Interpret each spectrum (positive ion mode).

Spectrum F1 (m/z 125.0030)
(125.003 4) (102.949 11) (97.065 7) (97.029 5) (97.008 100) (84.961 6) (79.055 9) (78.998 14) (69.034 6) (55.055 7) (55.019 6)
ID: Losses from the precursor: CO to 97.008, CH2O2 to 78.998. It comes off at 0.7 min.

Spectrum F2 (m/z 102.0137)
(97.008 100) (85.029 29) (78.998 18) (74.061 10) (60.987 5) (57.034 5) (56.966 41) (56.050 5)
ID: Unknown. It comes off at 0.7 min.

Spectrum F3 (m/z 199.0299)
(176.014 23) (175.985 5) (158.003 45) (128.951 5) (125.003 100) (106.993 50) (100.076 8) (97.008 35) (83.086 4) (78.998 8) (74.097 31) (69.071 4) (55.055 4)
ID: No annotation. It comes off at 0.7 min.

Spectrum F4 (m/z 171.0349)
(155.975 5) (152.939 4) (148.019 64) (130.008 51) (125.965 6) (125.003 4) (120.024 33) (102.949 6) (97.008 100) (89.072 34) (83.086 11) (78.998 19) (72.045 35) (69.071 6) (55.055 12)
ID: No annotation. It comes off at 0.7 min.

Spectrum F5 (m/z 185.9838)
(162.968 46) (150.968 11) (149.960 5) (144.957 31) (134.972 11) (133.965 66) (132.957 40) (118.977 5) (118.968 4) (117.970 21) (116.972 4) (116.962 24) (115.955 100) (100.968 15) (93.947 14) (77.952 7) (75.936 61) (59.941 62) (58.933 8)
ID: Reads as inorganic or metal-containing ion. It comes off at 0.7 min.

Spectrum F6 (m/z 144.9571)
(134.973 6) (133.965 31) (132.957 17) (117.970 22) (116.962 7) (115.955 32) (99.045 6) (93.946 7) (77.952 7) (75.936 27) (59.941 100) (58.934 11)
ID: Reads as inorganic or metal-containing ion. It comes off at 0.7 min.

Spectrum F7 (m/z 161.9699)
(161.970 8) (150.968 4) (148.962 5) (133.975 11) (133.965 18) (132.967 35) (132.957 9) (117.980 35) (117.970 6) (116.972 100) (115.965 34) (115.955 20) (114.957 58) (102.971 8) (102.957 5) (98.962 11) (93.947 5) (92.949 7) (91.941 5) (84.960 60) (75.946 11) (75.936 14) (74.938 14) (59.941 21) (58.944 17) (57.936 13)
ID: Reads as inorganic or metal-containing ion. It comes off at 0.7 min.

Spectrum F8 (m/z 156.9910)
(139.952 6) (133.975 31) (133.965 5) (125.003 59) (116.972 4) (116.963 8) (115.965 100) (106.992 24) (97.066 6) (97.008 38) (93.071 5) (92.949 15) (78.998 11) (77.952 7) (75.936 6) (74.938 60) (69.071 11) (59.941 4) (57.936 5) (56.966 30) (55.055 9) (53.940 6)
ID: Not annotated. It comes off at 0.7 min.

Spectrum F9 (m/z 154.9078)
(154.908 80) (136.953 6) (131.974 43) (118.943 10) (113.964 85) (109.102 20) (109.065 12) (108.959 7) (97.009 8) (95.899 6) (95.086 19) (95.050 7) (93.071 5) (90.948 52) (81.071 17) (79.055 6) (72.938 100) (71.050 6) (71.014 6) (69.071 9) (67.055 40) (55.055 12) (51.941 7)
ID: Reads as inorganic or metal-containing ion. It comes off at 0.7 min.

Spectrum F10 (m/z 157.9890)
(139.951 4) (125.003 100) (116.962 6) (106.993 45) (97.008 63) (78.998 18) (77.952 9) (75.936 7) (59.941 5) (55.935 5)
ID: Probably not a sample metabolite as such: calcium adduct ion, CaC5H5NONa+. It comes off at 0.7 min.

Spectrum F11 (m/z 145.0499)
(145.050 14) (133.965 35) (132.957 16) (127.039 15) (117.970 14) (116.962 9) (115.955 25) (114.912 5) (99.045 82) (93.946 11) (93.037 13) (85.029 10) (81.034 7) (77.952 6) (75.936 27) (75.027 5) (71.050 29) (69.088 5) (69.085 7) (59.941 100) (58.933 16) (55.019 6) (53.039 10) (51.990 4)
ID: Losses from the precursor: H2O to 127.039, CH2O2 to 99.045, C2H2O3 to 71.050. The ion is C6H9O4+. Some main peaks are unassigned, so the spectrum may be mixed. It comes off at 0.7 min.

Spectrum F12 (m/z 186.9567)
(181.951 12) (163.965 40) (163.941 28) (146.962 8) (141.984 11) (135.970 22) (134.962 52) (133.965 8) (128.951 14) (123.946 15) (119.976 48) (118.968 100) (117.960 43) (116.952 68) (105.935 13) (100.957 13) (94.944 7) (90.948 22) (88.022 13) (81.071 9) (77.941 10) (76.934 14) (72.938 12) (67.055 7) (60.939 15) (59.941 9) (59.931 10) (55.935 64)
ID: Reads as inorganic or metal-containing ion. It comes off at 0.8 min.

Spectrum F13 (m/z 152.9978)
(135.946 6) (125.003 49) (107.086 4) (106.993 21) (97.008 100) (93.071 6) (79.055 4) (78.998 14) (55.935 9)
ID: Reads as metal adduct ion. It comes off at 0.8 min.

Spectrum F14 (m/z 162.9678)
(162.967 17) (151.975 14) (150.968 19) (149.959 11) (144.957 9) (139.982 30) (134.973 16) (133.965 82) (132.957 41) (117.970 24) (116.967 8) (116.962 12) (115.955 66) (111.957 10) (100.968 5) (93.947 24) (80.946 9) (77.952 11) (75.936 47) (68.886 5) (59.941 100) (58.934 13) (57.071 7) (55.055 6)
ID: Reads as inorganic or metal-containing ion. It comes off at 0.8 min.

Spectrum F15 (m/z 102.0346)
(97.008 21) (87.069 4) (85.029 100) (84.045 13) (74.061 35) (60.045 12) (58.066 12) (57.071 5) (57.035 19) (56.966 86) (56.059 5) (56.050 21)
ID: Unknown. It comes off at 0.8 min.

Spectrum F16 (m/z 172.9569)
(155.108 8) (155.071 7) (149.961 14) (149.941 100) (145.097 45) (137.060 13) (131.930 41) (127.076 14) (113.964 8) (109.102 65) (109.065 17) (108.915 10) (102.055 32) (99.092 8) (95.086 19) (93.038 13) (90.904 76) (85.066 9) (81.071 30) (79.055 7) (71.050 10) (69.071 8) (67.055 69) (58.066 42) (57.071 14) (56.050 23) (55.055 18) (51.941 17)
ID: No confident match or formula. It comes off at 0.8 min.

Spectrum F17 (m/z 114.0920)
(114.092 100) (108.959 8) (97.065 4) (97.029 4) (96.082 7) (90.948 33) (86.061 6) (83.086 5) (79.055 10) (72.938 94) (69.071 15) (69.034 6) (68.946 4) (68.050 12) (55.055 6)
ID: Losses from the precursor: H2O + NH3 to 79.055, CH3NO to 69.071, C2H6O to 68.050. Ion C6H12NO+, likely [M+H]+ of C6H11NO; structure open. It comes off at 0.8 min.

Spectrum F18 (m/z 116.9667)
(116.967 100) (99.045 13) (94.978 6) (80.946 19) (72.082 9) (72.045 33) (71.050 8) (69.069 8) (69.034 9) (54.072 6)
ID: Losses from the precursor: 2 H2O to 80.946. It comes off at 0.9 min.

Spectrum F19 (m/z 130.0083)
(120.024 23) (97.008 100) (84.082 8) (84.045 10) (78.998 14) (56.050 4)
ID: Probably not a sample metabolite as such: aluminium adduct ion, AlC3H5NO3+. It comes off at 0.9 min.

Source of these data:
Mass spectrometer: Q Exactive
Run type: blank
Title: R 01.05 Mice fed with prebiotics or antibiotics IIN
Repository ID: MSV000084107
